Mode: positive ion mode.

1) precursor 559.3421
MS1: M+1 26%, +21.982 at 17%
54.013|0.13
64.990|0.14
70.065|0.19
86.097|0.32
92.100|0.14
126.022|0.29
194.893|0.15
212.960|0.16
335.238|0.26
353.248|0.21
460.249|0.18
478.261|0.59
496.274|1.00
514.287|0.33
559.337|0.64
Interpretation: Low-mass fragments fit 86.097 C5H12N+, 70.065 C4H8N+. Often a marker: 86.097 (leucine or isoleucine immonium), 70.065 (proline immonium); isomers are possible. No formula scored well. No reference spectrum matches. Observed at 750 s. CE 30.

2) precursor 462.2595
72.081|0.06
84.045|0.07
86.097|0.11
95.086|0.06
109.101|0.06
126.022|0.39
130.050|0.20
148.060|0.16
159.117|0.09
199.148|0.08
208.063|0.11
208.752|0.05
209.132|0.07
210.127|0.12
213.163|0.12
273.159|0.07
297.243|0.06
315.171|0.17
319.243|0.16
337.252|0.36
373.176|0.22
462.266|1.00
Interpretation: Low-mass fragments fit 159.117 C12H15+, 148.060 C5H10NO4+, 130.050 C5H8NO3+, 109.101 C8H13+, 95.086 C7H11+, 86.097 C5H12N+, 84.045 C4H6NO+, 72.081 C4H10N+. Often a marker: 86.097 (leucine or isoleucine immonium), 84.045 (glutamate or glutamine fragment); isomers are possible. No formula scored well. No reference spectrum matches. The spectrum may be mixed. Observed at 751 s. CE 30.

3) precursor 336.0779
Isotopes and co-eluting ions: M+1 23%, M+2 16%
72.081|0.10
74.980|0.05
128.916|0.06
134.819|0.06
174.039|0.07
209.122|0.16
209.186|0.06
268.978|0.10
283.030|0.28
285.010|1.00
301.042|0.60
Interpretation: Likely siloxane background ion. Observed at 753 s. CE 30.

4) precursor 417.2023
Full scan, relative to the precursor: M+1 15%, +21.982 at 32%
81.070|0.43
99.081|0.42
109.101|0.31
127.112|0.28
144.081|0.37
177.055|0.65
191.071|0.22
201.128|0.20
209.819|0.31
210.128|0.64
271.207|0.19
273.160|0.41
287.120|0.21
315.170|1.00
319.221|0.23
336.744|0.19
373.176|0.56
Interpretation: Composition C22H29N2O6+; not identified further. A better scan would help confirm this. Observed at 753 s. CE 30.
Peaks: 373.176: C20H25N2O5+ (loss of C2H4O); 273.160: C16H21N2O2+ (loss of C6H8O4); 271.207: C19H27O+ (loss of C3H2N2O5); 210.128: C15H16N+; 201.128: C14H17O+; 191.071: C11H11O3+; 177.055: C10H9O3+; 144.081: C10H10N+; 127.112: C8H15O+; 109.101: C8H13+; 99.081: C6H11O+; 81.070: C6H9+

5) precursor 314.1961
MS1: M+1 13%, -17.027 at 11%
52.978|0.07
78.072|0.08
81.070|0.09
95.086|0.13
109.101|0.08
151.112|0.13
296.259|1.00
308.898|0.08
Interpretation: Tentative composition C16H28NO5+. The call may need more than this one scan. Some main peaks are unassigned, so the spectrum may be mixed. Observed at 754 s. CE 30.

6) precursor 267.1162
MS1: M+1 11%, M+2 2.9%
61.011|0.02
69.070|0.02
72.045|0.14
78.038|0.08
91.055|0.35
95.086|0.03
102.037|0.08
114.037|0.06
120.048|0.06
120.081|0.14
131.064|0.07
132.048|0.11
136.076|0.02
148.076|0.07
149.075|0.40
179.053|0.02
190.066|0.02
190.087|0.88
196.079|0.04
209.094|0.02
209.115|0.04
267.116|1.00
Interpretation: Tentatively 3-[(2-phenylacetyl)amino]-N-(2-sulfanylethyl)propanamide, O=C(CCNC(=O)Cc1ccccc1)NCCS (C13H18N2O2S, [M+H]+). Observed at 755 s. CE 30.
Ranked candidates for C13H18N2O2S [M+H]+: 3-[(2-phenylacetyl)amino]-N-(2-sulfanylethyl)propanamide, O=C(CCNC(=O)Cc1ccccc1)NCCS (65%); not listed (35%)
Peaks: 267.116: C13H19N2O2S+ (precursor); 196.079: C10H14NOS+ (loss of C3H5NO); 190.087: C11H12NO2+ (loss of C2H7NS); 149.075: C5H13N2OS+ (loss of C8H6O); 148.076: C9H10NO+ (loss of C4H9NOS); 132.048: C5H10NOS+ (loss of C8H9NO); 131.064: C5H11N2S+ (loss of C8H8O2); 120.081: C8H10N+ (loss of C5H9NO2S); 120.048: C4H10NOS+ (loss of C9H9NO); 114.037: C5H8NS+ (loss of C8H11NO2); 102.037: C4H8NS+ (loss of C9H11NO2); 91.055: C7H7+ (loss of C6H12N2O2S); 78.038: C2H8NS+ (loss of C11H11NO2); 72.045: C3H6NO+ (loss of C10H13NOS)

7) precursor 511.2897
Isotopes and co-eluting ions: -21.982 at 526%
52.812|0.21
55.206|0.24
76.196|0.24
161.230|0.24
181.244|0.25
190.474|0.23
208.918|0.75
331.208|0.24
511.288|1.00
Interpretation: Composition C26H40N4NaO5+; not identified further. A better scan would help confirm this. Some main peaks are unassigned, so the spectrum may be mixed. Observed at 757 s. CE 30.

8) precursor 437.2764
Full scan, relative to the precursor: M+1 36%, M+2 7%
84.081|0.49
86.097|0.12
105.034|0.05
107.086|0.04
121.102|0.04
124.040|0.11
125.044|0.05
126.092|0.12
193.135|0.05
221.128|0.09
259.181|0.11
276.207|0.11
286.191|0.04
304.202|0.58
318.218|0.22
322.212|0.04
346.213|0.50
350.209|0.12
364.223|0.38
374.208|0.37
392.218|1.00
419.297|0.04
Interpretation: Precursor loses C2H7N to 392.218, C3H9NO2 to 346.213. Low-mass fragments fit 126.092 C7H12NO+, 124.040 C6H6NO2+, 86.097 C5H12N+, 84.081 C5H10N+. Often a marker: 84.081 (lysine or pipecolate immonium); isomers are possible. Formula candidates: C22H37N4O5+ 0.46. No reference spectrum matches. Observed at 759 s. CE 30.

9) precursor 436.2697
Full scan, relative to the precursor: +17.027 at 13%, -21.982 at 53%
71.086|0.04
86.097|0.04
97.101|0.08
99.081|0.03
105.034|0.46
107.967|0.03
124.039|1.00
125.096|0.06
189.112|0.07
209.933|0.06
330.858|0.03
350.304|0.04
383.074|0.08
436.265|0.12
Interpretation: Low-mass fragments fit 125.096 C8H13O+, 124.039 C6H6NO2+, 97.101 C7H13+. No formula scored well. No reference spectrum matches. Observed at 760 s. CE 30.

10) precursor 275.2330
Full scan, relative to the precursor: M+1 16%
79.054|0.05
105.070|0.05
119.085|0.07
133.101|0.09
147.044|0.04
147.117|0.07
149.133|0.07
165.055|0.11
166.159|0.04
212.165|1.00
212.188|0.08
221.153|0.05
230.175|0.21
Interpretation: Likely formula C14H27NO3 ([M+NH4]+, ion C14H31N2O3+). Observed at 764 s. CE 30.
Ranked candidates for C14H27NO3 [M+NH4]+: 12-(dimethylamino)-12-oxododecanoic acid, CN(C)C(=O)CCCCCCCCCCC(=O)O (24%); 12-(ethylamino)-12-oxododecanoic acid, CCNC(=O)CCCCCCCCCCC(=O)O (21%); N-Lauroylglycine, CCCCCCCCCCCC(=O)NCC(=O)O (3%); not listed (52%)
Peaks: 230.175: C12H24NO3+ (loss of C2H7N); 212.165: C12H22NO2+ (loss of C2H9NO); 149.133: C11H17+ (loss of C3H14N2O3); 147.117: C11H15+ (loss of C3H16N2O3); 133.101: C10H13+ (loss of C4H18N2O3); 119.085: C9H11+ (loss of C5H20N2O3); 105.070: C8H9+ (loss of C6H22N2O3); 79.054: C6H7+ (loss of C8H24N2O3)

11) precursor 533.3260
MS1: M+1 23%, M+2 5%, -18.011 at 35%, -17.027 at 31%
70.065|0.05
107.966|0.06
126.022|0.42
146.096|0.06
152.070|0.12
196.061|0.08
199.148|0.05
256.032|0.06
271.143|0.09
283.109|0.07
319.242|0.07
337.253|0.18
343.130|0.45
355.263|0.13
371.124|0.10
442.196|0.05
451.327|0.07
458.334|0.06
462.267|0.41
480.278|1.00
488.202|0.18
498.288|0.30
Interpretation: Likely formula C26H45NO7S ([M+NH4]+, ion C26H49N2O7S+). Class: Steroids and steroid derivatives. Observed at 765 s. CE 30.
Ranked candidates for C26H45NO7S [M+NH4]+: CC(CCC(=O)NCCS(=O)(=O)O)C1CCC2C3(O)CCC4CC(O)CCC4(C)C3CC(O)C12C (5%); CC(CCC(=O)NCCS(=O)(=O)O)C1CCC2C3C(O)CC4CC(O)CCC4(C)C3(O)CCC12C (4%); taurohyocholic acid, CC(CCC(=O)NCCS(=O)(=O)O)C1CCC2C3C(O)C(O)C4CC(O)CCC4(C)C3CCC12C (4%); not listed (87%)
Peaks: 498.288: C26H44NO6S+ (loss of H2O + NH3); 480.278: C26H42NO5S+ (loss of 2 H2O + NH3); 462.267: C26H40NO4S+ (loss of H9NO3); 355.263: C24H35O2+ (loss of C2H14N2O5S); 199.148: C15H19+; 196.061: C9H10NO4+; 152.070: C8H10NO2+; 146.096: C10H12N+; 126.022: C2H8NO3S+; 70.065: C4H8N+

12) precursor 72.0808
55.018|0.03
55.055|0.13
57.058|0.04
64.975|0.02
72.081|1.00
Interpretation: Composition C4H10N+; not identified further. Observed at 766 s. CE 30.
Peaks: 72.081: C4H10N+ (precursor); 55.055: C4H7+ (loss of NH3)

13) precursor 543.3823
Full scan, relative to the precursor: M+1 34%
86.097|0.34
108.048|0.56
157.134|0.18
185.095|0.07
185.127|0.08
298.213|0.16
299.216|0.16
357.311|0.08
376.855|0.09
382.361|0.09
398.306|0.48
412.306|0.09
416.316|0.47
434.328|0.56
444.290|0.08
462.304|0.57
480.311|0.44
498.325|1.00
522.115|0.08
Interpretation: Tentative composition C29H55N2O5S+. Observed at 767 s. CE 30.
Peaks: 498.325: C27H48NO5S+ (loss of C2H7N); 462.304: C27H44NO3S+ (loss of C2H11NO2); 434.328: C26H44NO4+ (loss of C3H11NOS); 416.316: C26H42NO3+ (loss of C3H13NO2S); 412.306: C23H42NO5+ (loss of C6H13NS); 398.306: C26H40NO2+ (loss of C3H15NO3S); 357.311: C20H41N2O3+ (loss of C9H14O2S); 299.216: C16H31N2OS+; 185.095: C13H13O+; 157.134: C8H17N2O+; 108.048: C3H10NOS+; 86.097: C5H12N+

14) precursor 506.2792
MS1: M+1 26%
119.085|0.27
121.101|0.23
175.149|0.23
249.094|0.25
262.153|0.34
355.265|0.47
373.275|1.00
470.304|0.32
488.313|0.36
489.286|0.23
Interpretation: Precursor loses HCl to 470.304. Low-mass fragments fit 121.101 C9H13+. No formula scored well. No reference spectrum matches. Observed at 768 s. CE 30.

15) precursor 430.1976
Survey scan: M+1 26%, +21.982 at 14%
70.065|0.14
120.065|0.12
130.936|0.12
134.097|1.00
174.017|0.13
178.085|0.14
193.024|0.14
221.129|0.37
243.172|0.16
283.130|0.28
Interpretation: Tentative composition C22H28N3O6+. Observed at 768 s. CE 30.
Peaks: 283.130: C13H19N2O5+ (loss of C9H9NO); 221.129: C12H17N2O2+; 193.024: C8H5N2O4+; 178.085: C10H12NO2+; 174.017: C6H6O6+•; 134.097: C9H12N+; 120.065: C4H10NO3+; 70.065: C4H8N+

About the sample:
MS platform: Thermo Q Exactive Orbitrap
Run type: pooled QC
Sample: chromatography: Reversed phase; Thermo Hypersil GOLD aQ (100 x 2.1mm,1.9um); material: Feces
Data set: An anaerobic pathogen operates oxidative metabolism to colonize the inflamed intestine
